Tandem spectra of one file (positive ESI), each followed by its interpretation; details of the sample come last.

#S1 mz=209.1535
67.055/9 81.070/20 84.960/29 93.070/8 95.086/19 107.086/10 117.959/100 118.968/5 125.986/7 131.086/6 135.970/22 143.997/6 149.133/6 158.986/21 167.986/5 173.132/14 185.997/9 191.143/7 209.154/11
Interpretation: Ion formula probably C13H21O2+. Much of the strong signal is not assigned to this ion. Eluted at 8.3 min.

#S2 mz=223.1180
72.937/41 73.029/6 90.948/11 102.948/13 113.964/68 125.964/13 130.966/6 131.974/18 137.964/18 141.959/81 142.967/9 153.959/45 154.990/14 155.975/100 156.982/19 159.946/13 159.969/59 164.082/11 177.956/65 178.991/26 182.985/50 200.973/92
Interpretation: Ion formula probably C9H19O6+. This spectrum alone may not be enough to confirm it. Much of the strong signal is not assigned to this ion. Eluted at 9.4 min.

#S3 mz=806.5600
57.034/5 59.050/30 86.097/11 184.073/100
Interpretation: By mass alone: 86.097 C5H12N+, 59.050 C3H7O+. Eluted at 9.2 min.

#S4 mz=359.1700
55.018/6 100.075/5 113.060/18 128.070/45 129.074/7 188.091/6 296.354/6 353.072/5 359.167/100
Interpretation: By mass alone: 128.070 C6H10NO2+, 113.060 C6H9O2+, 55.018 C3H3O+. Eluted at 2.8 min.

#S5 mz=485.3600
63.922/5 96.105/5 102.091/100[C5H12NO+] 102.132/5 123.117/7[C9H15+] 302.195/11[C15H28NO5+] 412.350/7 485.357/42[C26H49N2O6+ precursor]
Interpretation: [M+H]+ of C26H48N2O6; best candidate, uncertain: CC1(C)CC(OC(=O)CCC(=O)OC2CC(C)(C)N(CCO)C(C)(C)C2)CC(C)(C)N1CCO. Eluted at 1.5 min.
Chance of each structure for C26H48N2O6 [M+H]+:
- CC1(C)CC(OC(=O)CCC(=O)OC2CC(C)(C)N(CCO)C(C)(C)C2)CC(C)(C)N1CCO, p=0.53
- CCON1C(C)(C)CC(OC(=O)CCC(=O)OC2CC(C)(C)N(OCC)C(C)(C)C2)CC1(C)C, p=0.04
- other, p=0.43

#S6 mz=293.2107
55.055/18[C4H7+] 57.070/15[C4H9+] 67.055/42[C5H7+] 69.070/21[C5H9+] 81.070/67[C6H9+] 83.086/17[C6H11+] 84.960/16 93.070/27[C7H9+] 95.049/100[C6H7O+] 95.086/56[C7H11+] 107.086/24[C8H11+] 109.101/28[C8H13+] 119.086/20[C9H11+] 121.101/26[C9H13+] 133.101/14[C10H13+] 145.101/15[C11H13+] 149.096/26[C10H13O+] 163.112/42[C11H15O+] 223.133/42[C13H19O3+] 251.200/19[C16H27O2+] 275.200/29[C18H27O2+] 293.210/83[C18H29O3+ precursor]
Interpretation: The ion is C18H29O3+. Likely class: Fatty Acyls. This scan alone may not settle the call. Eluted at 7.1 min.

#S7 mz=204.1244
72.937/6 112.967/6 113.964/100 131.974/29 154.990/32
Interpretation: Ion formula probably C10H14N5+. This ion alone may not settle the call. Much of the strong signal is not assigned to this ion. Eluted at 8.7 min.

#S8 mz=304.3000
58.066/13[C3H8N+] 58.073/6 90.977/8 91.054/55[C7H7+] 102.898/8 198.834/7 212.237/16[C14H30N+] 293.225/8 302.100/9 304.299/100[C21H38N+ precursor]
Interpretation: [M]+ of C21H38N; a weak lead is Benzododecinium, CCCCCCCCCCCC[N+](C)(C)Cc1ccccc1 or something close to it. This spectrum alone may not be enough to confirm it. Eluted at 9.0 min.
Chance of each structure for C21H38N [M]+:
- Benzododecinium, CCCCCCCCCCCC[N+](C)(C)Cc1ccccc1, p=0.57
- other, p=0.43

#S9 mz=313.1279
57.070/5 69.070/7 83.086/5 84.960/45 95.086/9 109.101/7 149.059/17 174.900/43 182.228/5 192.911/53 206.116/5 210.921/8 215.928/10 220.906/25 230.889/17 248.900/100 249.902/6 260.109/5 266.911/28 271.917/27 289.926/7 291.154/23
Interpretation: By mass alone: 109.101 C8H13+, 95.086 C7H11+, 69.070 C5H9+, 57.070 C4H9+. Eluted at 5.1 min.

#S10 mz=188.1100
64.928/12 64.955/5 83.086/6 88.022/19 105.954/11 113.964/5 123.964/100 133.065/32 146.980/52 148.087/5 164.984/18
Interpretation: By mass alone: 83.086 C6H11+. Eluted at 7.4 min.

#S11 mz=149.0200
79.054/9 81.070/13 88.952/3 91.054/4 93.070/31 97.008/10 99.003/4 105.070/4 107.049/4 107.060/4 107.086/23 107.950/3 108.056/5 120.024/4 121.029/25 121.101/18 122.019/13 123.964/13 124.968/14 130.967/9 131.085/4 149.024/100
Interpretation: No confident match or formula. Eluted at 4.5 min.

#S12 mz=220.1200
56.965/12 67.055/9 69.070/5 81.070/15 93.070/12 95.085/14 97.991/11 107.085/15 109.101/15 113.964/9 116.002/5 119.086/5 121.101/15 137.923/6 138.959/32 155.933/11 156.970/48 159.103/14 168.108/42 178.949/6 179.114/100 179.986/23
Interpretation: By mass alone: 109.101 C8H13+, 95.085 C7H11+, 81.070 C6H9+, 67.055 C5H7+. Eluted at 6.9 min.

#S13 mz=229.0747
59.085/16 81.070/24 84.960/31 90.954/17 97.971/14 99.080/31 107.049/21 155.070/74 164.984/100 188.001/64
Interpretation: By mass alone: 107.049 C7H7O+, 99.080 C6H11O+, 81.070 C6H9+, 59.085 C4H11+. Eluted at 2.8 min.

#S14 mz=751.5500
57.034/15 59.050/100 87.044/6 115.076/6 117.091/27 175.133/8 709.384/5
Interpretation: Ranked ion formulas (unconfirmed): C47H75O7+, score 0.64; C40H80O10P+, score 0.19. Top candidate: [M+H]+ of C47H74O7. Under C47H75O7+: peaks explained: 175.133 C9H19O3+, 117.091 C6H13O2+, 115.076 C6H11O2+, 87.044 C4H7O2+, 59.050 C3H7O+, 57.034 C3H5O+. Eluted at 9.6 min.

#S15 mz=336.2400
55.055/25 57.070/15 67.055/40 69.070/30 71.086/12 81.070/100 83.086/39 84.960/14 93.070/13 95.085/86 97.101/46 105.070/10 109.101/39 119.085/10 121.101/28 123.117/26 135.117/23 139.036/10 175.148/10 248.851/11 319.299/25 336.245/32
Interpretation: By mass alone: 135.117 C10H15+, 123.117 C9H15+, 121.101 C9H13+, 119.085 C9H11+, 109.101 C8H13+, 105.070 C8H9+, 97.101 C7H13+, 95.085 C7H11+, 93.070 C7H9+, 83.086 C6H11+, 81.070 C6H9+, 71.086 C5H11+, 69.070 C5H9+, 67.055 C5H7+, 57.070 C4H9+, 55.055 C4H7+. Eluted at 7.4 min.

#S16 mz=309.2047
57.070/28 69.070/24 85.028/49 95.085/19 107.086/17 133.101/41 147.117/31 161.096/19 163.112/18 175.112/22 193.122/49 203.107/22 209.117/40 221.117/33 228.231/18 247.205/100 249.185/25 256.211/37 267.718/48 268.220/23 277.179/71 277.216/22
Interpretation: Ranked ion formulas (unconfirmed): C18H29O4+, score 0.19. Mass differences fit CH4O to 277.179, C2H4O2 to 249.185. By mass alone: 163.112 C11H15O+, 147.117 C11H15+, 133.101 C10H13+, 107.086 C8H11+, 95.085 C7H11+, 85.028 C4H5O2+, 69.070 C5H9+, 57.070 C4H9+. Eluted at 6.8 min.

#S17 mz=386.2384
56.050/5 69.039/6 87.044/12[C4H7O2+] 89.060/62[C4H9O2+] 103.039/100[C4H7O3+] 133.086/54[C6H13O3+] 147.065/13[C6H11O4+] 184.832/7 207.123/11[C9H19O5+] 341.180/45[C14H29O9+] 357.306/6
Interpretation: C16H36NO9+; most likely C16H32O9 as [M+NH4]+. No structure assigned. Eluted at 2.3 min.
Chance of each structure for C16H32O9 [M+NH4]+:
- CCOC(=O)COCCOCCOCCOCCOCCOCCO, p=0.15
- other, p=0.85

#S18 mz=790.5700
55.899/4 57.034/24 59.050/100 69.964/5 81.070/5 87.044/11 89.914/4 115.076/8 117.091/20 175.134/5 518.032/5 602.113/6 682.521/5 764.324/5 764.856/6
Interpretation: By mass alone: 117.091 C6H13O2+, 115.076 C6H11O2+, 87.044 C4H7O2+, 59.050 C3H7O+, 57.034 C3H5O+. Eluted at 9.7 min.

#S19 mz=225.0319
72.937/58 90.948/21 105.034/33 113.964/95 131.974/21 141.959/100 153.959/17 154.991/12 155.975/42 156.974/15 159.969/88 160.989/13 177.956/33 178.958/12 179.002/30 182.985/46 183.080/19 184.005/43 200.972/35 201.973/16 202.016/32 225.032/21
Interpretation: Likely inorganic or metal-containing ion. Eluted at 5.4 min.

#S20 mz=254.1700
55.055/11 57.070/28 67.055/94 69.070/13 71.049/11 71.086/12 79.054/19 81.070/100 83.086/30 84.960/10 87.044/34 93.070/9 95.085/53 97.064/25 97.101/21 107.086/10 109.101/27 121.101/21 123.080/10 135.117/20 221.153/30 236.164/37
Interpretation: By mass alone: 135.117 C10H15+, 121.101 C9H13+, 109.101 C8H13+, 107.086 C8H11+, 97.101 C7H13+, 95.085 C7H11+, 93.070 C7H9+, 83.086 C6H11+, 81.070 C6H9+, 79.054 C6H7+, 71.086 C5H11+, 69.070 C5H9+, 67.055 C5H7+, 57.070 C4H9+, 55.055 C4H7+. Eluted at 5.5 min.

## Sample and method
Organism or sample type: Mus musculus
MS platform: Q Exactive
Extract: methanol-water (4:1)
Treatment: sleep deprivation
Method: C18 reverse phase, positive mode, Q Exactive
Material: serum
Strain: C57BL/6N
Dataset: ONR Primary - plasma
MassIVE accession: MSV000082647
